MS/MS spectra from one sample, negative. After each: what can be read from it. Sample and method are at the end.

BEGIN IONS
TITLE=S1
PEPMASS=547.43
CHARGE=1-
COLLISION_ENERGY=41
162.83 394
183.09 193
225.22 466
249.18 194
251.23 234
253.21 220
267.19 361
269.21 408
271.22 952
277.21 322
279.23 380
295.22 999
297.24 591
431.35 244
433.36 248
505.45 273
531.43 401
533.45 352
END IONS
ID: Best ion formula, uncertain: C32H60NaO5-. This ion alone may not settle the call. It comes off at 10.5 min.

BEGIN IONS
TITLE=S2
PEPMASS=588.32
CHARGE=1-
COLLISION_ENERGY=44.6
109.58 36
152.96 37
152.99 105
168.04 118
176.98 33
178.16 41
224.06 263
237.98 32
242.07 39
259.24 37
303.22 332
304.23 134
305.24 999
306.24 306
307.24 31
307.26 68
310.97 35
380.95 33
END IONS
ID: Best ion formula, uncertain: C27H52NNaO9P-. This ion alone may not settle the call. It comes off at 9.2 min.

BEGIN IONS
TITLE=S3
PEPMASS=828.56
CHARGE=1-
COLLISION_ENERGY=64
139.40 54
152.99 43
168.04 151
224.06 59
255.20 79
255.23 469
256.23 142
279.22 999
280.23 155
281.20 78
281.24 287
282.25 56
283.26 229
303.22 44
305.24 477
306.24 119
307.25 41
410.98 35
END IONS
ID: Composition C45H81NO10P-; not identified further. What was isolated is the M+2 isotope of that ion. It comes off at 11.2 min.

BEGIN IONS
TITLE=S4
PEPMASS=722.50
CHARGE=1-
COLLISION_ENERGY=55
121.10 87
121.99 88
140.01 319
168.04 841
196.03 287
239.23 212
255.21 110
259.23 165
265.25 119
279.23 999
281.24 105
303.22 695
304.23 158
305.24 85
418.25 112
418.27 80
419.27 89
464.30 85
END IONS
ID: Best ion formula, uncertain: C41H73NO7P-. A better scan would help confirm this. It comes off at 11.0 min.

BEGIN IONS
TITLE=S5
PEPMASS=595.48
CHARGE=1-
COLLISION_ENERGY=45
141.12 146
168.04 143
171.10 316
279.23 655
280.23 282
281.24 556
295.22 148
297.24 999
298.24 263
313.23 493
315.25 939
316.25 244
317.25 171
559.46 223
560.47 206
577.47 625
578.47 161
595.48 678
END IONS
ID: Best ion formula, uncertain: C36H65O6-. What was isolated is the M+2 isotope of that ion. It comes off at 10.2 min.

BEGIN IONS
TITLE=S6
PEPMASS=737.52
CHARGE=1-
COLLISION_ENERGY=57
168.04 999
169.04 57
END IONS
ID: Best ion formula, uncertain: C39H77ClN2O6P-. What was isolated is the M+2 isotope of that ion. It comes off at 10.8 min.

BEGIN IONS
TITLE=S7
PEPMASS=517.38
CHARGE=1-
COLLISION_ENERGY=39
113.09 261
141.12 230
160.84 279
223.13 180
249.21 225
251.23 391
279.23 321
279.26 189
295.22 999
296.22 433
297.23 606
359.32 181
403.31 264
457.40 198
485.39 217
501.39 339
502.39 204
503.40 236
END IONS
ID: Composition C30H54NaO5-; not identified further. This ion alone may not settle the call. It comes off at 10.3 min.

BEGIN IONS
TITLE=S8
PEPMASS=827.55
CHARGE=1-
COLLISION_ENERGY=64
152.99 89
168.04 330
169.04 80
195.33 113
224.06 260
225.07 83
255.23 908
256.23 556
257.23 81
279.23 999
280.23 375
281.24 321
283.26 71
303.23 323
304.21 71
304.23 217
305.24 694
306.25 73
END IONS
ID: Composition C45H81NO10P-; not identified further. What was isolated is the M+1 isotope of that ion. It comes off at 11.1 min.

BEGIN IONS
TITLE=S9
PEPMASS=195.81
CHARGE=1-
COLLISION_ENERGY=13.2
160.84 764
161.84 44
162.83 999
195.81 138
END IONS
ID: Likely inorganic or metal-containing ion. A better scan would help confirm this. It comes off at 8.7 min.

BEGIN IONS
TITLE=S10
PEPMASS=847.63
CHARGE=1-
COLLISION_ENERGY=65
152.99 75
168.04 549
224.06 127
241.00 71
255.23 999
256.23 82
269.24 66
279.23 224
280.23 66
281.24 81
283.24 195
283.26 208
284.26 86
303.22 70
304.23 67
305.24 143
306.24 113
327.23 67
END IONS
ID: Best ion formula, uncertain: C46H89NO10P-. What was isolated is the M+1 isotope of that ion. It comes off at 11.3 min.

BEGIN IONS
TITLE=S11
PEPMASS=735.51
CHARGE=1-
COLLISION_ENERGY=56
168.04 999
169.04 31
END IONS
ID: Best ion formula, uncertain: C39H77ClN2O6P-. A better scan would help confirm this. It comes off at 10.9 min.

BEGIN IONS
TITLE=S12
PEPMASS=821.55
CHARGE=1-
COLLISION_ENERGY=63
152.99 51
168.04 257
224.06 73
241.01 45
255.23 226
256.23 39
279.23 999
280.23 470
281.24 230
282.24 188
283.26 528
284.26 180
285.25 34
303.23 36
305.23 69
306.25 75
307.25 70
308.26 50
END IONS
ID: Best ion formula, uncertain: C43H82O12P-. This spectrum alone may not be enough to confirm it. It comes off at 11.3 min.

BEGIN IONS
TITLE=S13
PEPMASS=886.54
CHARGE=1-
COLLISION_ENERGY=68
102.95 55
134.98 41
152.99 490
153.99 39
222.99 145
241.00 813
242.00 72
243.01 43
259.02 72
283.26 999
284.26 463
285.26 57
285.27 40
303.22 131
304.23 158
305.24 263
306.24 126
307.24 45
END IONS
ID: Best ion formula, uncertain: C47H82O13P-. What was isolated is the M+1 isotope of that ion. It comes off at 11.6 min.

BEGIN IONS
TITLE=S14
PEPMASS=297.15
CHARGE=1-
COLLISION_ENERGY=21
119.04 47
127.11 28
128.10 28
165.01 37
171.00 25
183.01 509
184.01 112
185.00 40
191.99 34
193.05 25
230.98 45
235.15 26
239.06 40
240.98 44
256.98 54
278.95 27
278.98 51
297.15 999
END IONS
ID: Best ion formula, uncertain: C19H21O3-. A better scan would help confirm this. It comes off at 9.1 min.

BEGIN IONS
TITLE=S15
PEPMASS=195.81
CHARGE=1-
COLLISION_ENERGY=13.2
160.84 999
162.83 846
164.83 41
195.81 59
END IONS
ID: Likely inorganic or metal-containing ion. A better scan would help confirm this. It comes off at 12.5 min.

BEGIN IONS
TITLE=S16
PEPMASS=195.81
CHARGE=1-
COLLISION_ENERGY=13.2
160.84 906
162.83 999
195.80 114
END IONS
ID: Likely inorganic or metal-containing ion. A better scan would help confirm this. It comes off at 9.3 min.

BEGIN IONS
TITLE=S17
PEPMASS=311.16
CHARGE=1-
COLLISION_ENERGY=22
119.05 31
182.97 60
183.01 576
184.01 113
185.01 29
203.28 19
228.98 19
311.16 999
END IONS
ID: Best ion formula, uncertain: C20H23O3-. A better scan would help confirm this. It comes off at 9.1 min.

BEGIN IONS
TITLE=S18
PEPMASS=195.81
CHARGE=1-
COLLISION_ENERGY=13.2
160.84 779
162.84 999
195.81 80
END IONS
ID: Likely inorganic or metal-containing ion. A better scan would help confirm this. It comes off at 10.0 min.

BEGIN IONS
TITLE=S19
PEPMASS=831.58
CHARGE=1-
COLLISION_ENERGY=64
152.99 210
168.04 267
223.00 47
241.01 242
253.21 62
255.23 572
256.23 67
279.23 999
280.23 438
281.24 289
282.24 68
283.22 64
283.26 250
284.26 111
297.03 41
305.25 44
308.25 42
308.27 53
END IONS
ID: Best ion formula, uncertain: C45H85NO10P-. What was isolated is the M+1 isotope of that ion. It comes off at 11.4 min.

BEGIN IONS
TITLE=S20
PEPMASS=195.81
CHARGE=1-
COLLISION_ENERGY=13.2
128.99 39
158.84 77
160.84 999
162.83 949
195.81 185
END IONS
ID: Likely inorganic or metal-containing ion. A better scan would help confirm this. It comes off at 10.6 min.

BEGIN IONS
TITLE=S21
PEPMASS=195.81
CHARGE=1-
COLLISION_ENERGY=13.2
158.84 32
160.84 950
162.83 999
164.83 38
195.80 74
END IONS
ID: Likely inorganic or metal-containing ion. A better scan would help confirm this. It comes off at 12.1 min.

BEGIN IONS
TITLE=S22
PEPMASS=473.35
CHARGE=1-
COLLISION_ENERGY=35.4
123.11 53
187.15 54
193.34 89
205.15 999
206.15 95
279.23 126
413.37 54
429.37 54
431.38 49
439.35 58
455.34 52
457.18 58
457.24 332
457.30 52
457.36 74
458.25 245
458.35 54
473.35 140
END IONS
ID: Best ion formula, uncertain: C28H50NaO4-. This ion alone may not settle the call. The spectrum may be mixed. It comes off at 10.3 min.

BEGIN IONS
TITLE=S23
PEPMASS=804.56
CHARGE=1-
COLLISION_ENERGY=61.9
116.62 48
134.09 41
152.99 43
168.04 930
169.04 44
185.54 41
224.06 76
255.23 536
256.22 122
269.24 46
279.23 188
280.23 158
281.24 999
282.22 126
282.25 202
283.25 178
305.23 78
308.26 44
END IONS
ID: Best ion formula, uncertain: C43H81NO10P-. What was isolated is the M+2 isotope of that ion. It comes off at 11.7 min.

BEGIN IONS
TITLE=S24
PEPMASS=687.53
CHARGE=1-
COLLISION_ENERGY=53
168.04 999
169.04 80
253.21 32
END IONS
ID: Best ion formula, uncertain: C38H74N2O6P-. What was isolated is the M+2 isotope of that ion. It comes off at 10.8 min.

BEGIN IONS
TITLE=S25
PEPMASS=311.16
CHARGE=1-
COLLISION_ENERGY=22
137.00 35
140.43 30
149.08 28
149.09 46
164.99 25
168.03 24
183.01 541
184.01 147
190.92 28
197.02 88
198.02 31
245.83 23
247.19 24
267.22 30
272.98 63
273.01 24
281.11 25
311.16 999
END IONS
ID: Best ion formula, uncertain: C20H23O3-. A better scan would help confirm this. It comes off at 10.3 min.

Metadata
Source: Homo sapiens
Instrument: Agilent 6550 QTOF
Preparation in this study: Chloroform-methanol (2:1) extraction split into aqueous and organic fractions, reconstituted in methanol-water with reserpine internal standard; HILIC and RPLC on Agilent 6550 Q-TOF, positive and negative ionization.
Sample: material: follicular fluid; method: RPLC negative mode; sample source: Follicular fluid; fertility status: Control
Study: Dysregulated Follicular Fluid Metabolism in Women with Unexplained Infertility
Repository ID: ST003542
